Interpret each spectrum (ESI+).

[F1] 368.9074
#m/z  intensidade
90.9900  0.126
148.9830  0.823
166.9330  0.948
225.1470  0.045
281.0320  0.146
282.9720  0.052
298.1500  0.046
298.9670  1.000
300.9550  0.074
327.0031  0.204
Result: Likely inorganic or metal-containing ion. (p = 0.65). Observed at 4.7 min.

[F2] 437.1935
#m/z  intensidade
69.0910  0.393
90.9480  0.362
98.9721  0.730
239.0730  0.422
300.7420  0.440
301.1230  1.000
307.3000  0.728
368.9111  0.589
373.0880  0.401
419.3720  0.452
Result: Best ion formula, uncertain: C24H30NaO6+. A better scan would help confirm this. Observed at 4.8 min.

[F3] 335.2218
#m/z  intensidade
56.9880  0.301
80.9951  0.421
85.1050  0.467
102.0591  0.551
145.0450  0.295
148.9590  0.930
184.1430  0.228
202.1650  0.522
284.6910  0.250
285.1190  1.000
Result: Best ion formula, uncertain: C20H31O4+. Observed at 4.8 min.

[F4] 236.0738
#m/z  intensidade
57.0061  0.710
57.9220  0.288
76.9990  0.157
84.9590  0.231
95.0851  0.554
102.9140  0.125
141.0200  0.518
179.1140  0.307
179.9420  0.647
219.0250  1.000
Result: No confident match or formula. Observed at 4.8 min.

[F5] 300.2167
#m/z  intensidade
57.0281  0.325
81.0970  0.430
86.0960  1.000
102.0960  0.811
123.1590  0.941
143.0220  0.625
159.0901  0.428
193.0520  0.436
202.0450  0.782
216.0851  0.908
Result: Best ion formula, uncertain: C16H30NO4+. Much of the strong signal is not assigned to this ion. Observed at 4.8 min.

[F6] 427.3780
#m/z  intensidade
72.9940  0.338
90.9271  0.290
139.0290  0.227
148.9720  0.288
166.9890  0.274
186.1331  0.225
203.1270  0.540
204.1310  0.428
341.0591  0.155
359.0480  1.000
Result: Best ion formula, uncertain: C26H51O4+. Much of the strong signal is not assigned to this ion. Observed at 4.8 min.

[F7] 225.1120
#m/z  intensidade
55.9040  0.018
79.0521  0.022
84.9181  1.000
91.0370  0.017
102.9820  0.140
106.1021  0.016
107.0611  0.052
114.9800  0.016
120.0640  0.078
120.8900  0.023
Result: The ion is C12H17O4+. A better scan would help confirm this. Much of the strong signal is not assigned to this ion. Observed at 4.8 min.

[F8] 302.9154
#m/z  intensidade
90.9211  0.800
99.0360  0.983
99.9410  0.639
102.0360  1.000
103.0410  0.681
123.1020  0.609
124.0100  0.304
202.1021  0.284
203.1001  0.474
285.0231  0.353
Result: Unknown. Observed at 4.8 min.

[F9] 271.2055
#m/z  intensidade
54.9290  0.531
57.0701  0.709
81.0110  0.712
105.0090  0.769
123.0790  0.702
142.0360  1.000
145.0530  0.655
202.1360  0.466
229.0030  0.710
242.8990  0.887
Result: Unassigned. Observed at 4.8 min.

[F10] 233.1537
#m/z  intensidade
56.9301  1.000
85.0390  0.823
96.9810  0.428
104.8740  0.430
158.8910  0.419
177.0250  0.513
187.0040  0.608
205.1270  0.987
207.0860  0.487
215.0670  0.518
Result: No confident match or formula. Observed at 4.8 min.

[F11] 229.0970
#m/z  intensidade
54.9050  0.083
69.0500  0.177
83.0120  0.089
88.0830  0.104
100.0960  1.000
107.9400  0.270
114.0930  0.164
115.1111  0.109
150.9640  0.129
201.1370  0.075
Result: Unknown. Observed at 4.8 min.

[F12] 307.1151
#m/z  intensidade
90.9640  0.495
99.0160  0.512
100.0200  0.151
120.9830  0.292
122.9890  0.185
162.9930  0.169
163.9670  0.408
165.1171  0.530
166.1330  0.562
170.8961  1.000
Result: Best ion formula, uncertain: C14H20NaO6+. Another ion of the same compound would help confirm this. Much of the strong signal is not assigned to this ion. Observed at 4.9 min.

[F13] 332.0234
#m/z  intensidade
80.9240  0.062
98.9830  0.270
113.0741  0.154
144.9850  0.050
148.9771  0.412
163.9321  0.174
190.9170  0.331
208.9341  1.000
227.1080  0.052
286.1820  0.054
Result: Likely inorganic or metal-containing ion. (p = 0.65). Observed at 4.9 min.

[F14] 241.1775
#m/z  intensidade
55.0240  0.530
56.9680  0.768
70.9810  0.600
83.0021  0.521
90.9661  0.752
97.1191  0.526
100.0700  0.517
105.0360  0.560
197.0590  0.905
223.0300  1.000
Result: Not annotated. Observed at 4.9 min.

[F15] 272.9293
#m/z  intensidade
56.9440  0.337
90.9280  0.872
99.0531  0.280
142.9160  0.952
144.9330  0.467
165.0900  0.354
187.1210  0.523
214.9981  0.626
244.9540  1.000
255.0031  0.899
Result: Unknown. Observed at 4.9 min.

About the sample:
Sample origin: Homo sapiens
Instrument: Orbitrap Eclipse
Study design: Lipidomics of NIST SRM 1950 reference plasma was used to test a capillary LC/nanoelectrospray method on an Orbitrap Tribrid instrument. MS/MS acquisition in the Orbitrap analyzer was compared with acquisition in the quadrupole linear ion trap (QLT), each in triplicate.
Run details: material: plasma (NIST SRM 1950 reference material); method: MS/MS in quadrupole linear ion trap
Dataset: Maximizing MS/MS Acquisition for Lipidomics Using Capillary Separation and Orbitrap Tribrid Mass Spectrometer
Tags: lipidomics, nanoLC, tribrid instrument
